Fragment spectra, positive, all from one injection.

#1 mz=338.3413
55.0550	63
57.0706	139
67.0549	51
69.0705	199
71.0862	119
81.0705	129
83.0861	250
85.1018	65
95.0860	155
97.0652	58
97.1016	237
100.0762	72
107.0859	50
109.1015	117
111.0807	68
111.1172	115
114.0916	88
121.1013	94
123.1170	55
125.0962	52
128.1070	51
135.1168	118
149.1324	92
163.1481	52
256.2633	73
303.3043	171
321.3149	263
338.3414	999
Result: C22H44NO+; most likely C22H43NO as [M+H]+. No structure assigned. Likely class: Fatty Acyls. (p = 0.95). Observed at 735 s.
Peaks: 338.3414 = precursor; 321.3149 = C22H41O+ (NH3 lost); 303.3043 = C22H39+ (H2O + NH3 lost); 256.2633 = C16H34NO+ (C6H10 lost); 163.1481 = C12H19+; 149.1324 = C11H17+; 135.1168 = C10H15+; 128.1070 = C7H14NO+; 125.0962 = C8H13O+; 123.1170 = C9H15+; 121.1013 = C9H13+; 114.0916 = C6H12NO+; 111.1172 = C8H15+; 111.0807 = C7H11O+; 109.1015 = C8H13+; 107.0859 = C8H11+; 100.0762 = C5H10NO+; 97.1016 = C7H13+; 97.0652 = C6H9O+; 95.0860 = C7H11+; 85.1018 = C6H13+; 83.0861 = C6H11+; 81.0705 = C6H9+; 71.0862 = C5H11+; 69.0705 = C5H9+; 67.0549 = C5H7+; 57.0706 = C4H9+; 55.0550 = C4H7+

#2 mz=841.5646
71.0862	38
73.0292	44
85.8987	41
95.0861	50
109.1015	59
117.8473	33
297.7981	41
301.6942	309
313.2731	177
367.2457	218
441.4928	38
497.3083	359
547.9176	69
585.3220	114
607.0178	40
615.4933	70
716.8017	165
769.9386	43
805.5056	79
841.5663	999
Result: Tentative composition C44H82NaO13+. A better scan would help confirm this. Observed at 736 s.

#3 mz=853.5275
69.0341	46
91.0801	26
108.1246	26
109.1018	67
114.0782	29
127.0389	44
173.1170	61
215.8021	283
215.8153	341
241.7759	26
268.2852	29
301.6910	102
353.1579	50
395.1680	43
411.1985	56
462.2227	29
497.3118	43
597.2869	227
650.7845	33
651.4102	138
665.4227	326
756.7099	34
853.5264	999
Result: Low-mass fragments fit 127.0389 C6H7O3+, 109.1018 C8H13+, 69.0341 C4H5O+. Formula: undetermined. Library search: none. Observed at 736 s.

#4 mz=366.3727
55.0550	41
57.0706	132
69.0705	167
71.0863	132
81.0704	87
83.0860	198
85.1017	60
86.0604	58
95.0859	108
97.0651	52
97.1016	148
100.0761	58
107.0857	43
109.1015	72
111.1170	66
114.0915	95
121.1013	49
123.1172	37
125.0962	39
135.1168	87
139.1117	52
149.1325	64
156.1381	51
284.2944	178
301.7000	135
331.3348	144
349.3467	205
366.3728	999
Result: C24H48NO+; most likely C24H47NO as [M+H]+. No structure assigned. Likely class: Fatty Acyls. (p = 0.93). Observed at 736 s.
Peaks: 366.3728 = precursor; 349.3467 = C24H45O+ (NH3 lost); 284.2944 = C18H38NO+ (C6H10 lost); 156.1381 = C9H18NO+; 149.1325 = C11H17+; 139.1117 = C9H15O+; 135.1168 = C10H15+; 125.0962 = C8H13O+; 123.1172 = C9H15+; 121.1013 = C9H13+; 114.0915 = C6H12NO+; 111.1170 = C8H15+; 109.1015 = C8H13+; 107.0857 = C8H11+; 100.0761 = C5H10NO+; 97.1016 = C7H13+; 97.0651 = C6H9O+; 95.0859 = C7H11+; 86.0604 = C4H8NO+; 85.1017 = C6H13+; 83.0860 = C6H11+; 81.0704 = C6H9+; 71.0863 = C5H11+; 69.0705 = C5H9+; 57.0706 = C4H9+; 55.0550 = C4H7+

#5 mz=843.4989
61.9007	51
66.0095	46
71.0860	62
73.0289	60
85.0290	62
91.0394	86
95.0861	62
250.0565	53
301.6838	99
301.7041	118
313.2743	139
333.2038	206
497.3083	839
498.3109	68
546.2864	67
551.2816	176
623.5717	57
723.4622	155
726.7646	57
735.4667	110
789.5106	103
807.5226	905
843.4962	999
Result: Low-mass fragments fit 95.0861 C7H11+, 91.0394 C3H7O3+, 85.0290 C4H5O2+, 73.0289 C3H5O2+, 71.0860 C5H11+. Formula: undetermined. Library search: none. Observed at 737 s.

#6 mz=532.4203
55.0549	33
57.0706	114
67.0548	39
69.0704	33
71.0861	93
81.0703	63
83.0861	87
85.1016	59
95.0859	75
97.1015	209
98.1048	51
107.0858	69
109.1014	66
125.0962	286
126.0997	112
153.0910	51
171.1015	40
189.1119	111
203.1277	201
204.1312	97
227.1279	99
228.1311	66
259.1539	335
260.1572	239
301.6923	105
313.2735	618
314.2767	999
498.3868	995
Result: The ion is C29H58NO7+. Observed at 740 s.

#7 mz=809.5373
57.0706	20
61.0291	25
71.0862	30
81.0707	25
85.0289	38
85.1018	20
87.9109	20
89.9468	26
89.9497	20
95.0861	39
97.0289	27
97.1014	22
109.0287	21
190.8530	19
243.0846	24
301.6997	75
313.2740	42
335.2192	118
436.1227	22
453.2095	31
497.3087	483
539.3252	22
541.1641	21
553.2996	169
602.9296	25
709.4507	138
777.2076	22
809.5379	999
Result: Low-mass fragments fit 97.0289 C5H5O2+, 95.0861 C7H11+, 85.0289 C4H5O2+. Formula: undetermined. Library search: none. Observed at 740 s.

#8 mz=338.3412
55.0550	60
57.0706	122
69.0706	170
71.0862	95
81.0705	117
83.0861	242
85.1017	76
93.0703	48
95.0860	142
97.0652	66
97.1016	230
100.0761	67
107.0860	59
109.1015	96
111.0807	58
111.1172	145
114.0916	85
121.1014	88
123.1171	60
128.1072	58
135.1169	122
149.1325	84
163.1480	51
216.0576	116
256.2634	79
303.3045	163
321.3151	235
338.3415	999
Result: C22H44NO+; most likely C22H43NO as [M+H]+. No structure assigned. Likely class: Fatty Acyls. (p = 0.95). Observed at 741 s.
Peaks: 338.3415 = precursor; 321.3151 = C22H41O+ (NH3 lost); 303.3045 = C22H39+ (H2O + NH3 lost); 256.2634 = C16H34NO+ (C6H10 lost); 163.1480 = C12H19+; 149.1325 = C11H17+; 135.1169 = C10H15+; 128.1072 = C7H14NO+; 123.1171 = C9H15+; 121.1014 = C9H13+; 114.0916 = C6H12NO+; 111.1172 = C8H15+; 111.0807 = C7H11O+; 109.1015 = C8H13+; 107.0860 = C8H11+; 100.0761 = C5H10NO+; 97.1016 = C7H13+; 97.0652 = C6H9O+; 95.0860 = C7H11+; 93.0703 = C7H9+; 85.1017 = C6H13+; 83.0861 = C6H11+; 81.0705 = C6H9+; 71.0862 = C5H11+; 69.0706 = C5H9+; 57.0706 = C4H9+; 55.0550 = C4H7+

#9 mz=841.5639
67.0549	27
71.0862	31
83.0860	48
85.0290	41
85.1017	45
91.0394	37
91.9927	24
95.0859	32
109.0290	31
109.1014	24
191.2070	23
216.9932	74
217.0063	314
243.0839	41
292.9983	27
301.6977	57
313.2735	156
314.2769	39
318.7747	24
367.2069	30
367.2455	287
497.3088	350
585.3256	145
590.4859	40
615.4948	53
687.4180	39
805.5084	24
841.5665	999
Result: C44H82NaO13+; most likely C44H82O13 as [M+Na]+. No structure assigned. Likely class: Saccharolipids. (p = 0.78). Observed at 743 s.
Peaks: 841.5665 = precursor; 585.3256 = C28H50NaO11+; 497.3088 = C25H46NaO8+; 367.2455 = C19H36NaO5+; 367.2069 = C27H27O+; 313.2735 = C19H37O3+; 243.0839 = C9H16NaO6+; 109.1014 = C8H13+; 109.0290 = C6H5O2+; 95.0859 = C7H11+; 91.0394 = C3H7O3+; 85.1017 = C6H13+; 85.0290 = C4H5O2+; 83.0860 = C6H11+; 71.0862 = C5H11+; 67.0549 = C5H7+

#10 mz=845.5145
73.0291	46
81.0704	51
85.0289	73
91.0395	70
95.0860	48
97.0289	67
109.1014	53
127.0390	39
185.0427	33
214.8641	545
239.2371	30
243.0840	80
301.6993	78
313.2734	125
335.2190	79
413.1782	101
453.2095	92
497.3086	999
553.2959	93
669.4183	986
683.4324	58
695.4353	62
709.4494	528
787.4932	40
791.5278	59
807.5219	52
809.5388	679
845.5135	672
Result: Losses from the precursor: HCl to 809.5388. Low-mass fragments fit 109.1014 C8H13+, 97.0289 C5H5O2+, 91.0395 C3H7O3+, 85.0289 C4H5O2+, 81.0704 C6H9+. Formula: undetermined. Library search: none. Observed at 743 s.

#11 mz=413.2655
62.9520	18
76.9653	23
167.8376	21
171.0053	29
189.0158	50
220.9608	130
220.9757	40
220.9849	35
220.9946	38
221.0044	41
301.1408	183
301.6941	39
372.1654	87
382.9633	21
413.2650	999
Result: [M+Na]+ of C24H38O4; a weak lead is Diisooctyl phthalate, CC(C)CCCCCOC(=O)c1ccccc1C(=O)OCCCCCC(C)C or something close to it. Observed at 745 s.

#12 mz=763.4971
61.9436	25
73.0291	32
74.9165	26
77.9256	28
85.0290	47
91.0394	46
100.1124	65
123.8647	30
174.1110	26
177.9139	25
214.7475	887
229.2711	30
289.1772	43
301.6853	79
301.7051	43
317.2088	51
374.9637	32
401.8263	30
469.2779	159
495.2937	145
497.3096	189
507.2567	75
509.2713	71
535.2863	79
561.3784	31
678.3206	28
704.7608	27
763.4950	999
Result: Low-mass fragments fit 100.1124 C6H14N+, 91.0394 C3H7O3+, 85.0290 C4H5O2+. Formula: undetermined. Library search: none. Observed at 747 s.

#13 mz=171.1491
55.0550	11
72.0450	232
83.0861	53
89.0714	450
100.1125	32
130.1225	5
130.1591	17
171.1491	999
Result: C9H19N2O+; most likely C9H18N2O as [M+H]+. No structure assigned. (p = 0.90). Observed at 747 s.
Peaks: 171.1491 = precursor; 100.1125 = C6H14N+ (C3H5NO lost); 89.0714 = C3H9N2O+ (C6H10 lost); 83.0861 = C6H11+ (C3H8N2O lost); 72.0450 = C3H6NO+ (C6H13N lost)
Structure candidates for C9H18N2O [M+H]+, most likely first: 0.28 3-Cyclohexyl-1,1-dimethylurea, CN(C)C(=O)NC1CCCCC1; 0.72 other

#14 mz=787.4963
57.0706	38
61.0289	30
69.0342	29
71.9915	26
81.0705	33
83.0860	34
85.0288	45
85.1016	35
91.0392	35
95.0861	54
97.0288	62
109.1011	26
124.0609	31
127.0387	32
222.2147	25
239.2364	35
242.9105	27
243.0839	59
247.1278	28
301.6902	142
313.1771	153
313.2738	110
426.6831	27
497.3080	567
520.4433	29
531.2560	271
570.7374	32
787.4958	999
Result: C43H72NaO11+; most likely C43H72O11 as [M+Na]+. No structure assigned. (p = 0.81). Observed at 750 s.
Peaks: 787.4958 = precursor; 531.2560 = C27H40NaO9+; 497.3080 = C25H46NaO8+; 313.2738 = C19H37O3+; 313.1771 = C18H26NaO3+; 243.0839 = C9H16NaO6+; 239.2364 = C16H31O+; 127.0387 = C6H7O3+; 109.1011 = C8H13+; 97.0288 = C5H5O2+; 95.0861 = C7H11+; 91.0392 = C3H7O3+; 85.1016 = C6H13+; 85.0288 = C4H5O2+; 83.0860 = C6H11+; 81.0705 = C6H9+; 69.0342 = C4H5O+; 61.0289 = C2H5O2+; 57.0706 = C4H9+

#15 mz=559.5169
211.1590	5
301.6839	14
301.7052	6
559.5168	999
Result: The ion is C34H68N2NaO2+. Another ion of the same compound would help confirm this. Observed at 750 s.

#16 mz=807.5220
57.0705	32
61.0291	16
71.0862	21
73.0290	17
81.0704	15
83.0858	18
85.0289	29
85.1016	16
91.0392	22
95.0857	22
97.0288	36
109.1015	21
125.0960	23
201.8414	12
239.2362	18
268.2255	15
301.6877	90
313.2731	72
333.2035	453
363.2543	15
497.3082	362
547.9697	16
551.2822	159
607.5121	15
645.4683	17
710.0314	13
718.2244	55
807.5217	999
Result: Tentative composition C43H76NaO12+. (p = 0.69). Observed at 751 s.
Peaks: 807.5217 = precursor; 551.2822 = C27H44NaO10+; 497.3082 = C25H46NaO8+; 333.2035 = C18H30NaO4+; 125.0960 = C8H13O+; 109.1015 = C8H13+; 97.0288 = C5H5O2+; 95.0857 = C7H11+; 91.0392 = C3H7O3+; 85.0289 = C4H5O2+; 71.0862 = C5H11+; 57.0705 = C4H9+

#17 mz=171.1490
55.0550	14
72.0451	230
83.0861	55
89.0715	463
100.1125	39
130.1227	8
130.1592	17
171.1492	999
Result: C9H19N2O+; most likely C9H18N2O as [M+H]+. No structure assigned. (p = 0.90). Observed at 753 s.
Peaks: 171.1492 = precursor; 100.1125 = C6H14N+ (C3H5NO lost); 89.0715 = C3H9N2O+ (C6H10 lost); 83.0861 = C6H11+ (C3H8N2O lost); 72.0451 = C3H6NO+ (C6H13N lost)
Structure candidates for C9H18N2O [M+H]+, most likely first: 0.28 3-Cyclohexyl-1,1-dimethylurea, CN(C)C(=O)NC1CCCCC1; 0.72 other

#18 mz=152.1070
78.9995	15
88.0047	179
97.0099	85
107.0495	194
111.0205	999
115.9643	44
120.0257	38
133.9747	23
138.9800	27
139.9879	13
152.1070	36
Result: Tentative composition C9H14NO+. Much of the strong signal is not assigned to this ion. Observed at 754 s.

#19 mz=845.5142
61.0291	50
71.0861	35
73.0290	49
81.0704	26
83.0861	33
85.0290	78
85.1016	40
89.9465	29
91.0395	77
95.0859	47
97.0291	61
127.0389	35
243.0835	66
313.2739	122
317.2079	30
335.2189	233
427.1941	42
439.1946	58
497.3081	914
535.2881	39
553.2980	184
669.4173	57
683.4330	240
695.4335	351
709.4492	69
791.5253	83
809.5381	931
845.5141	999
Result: Losses from the precursor: HCl to 809.5381. Low-mass fragments fit 95.0859 C7H11+, 91.0395 C3H7O3+, 85.0290 C4H5O2+, 73.0290 C3H5O2+. Formula: undetermined. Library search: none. Observed at 755 s.

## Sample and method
Source given for the study: Synechococcus and Environmental
Mass spectrometer: Q-Exactive HF
Preparation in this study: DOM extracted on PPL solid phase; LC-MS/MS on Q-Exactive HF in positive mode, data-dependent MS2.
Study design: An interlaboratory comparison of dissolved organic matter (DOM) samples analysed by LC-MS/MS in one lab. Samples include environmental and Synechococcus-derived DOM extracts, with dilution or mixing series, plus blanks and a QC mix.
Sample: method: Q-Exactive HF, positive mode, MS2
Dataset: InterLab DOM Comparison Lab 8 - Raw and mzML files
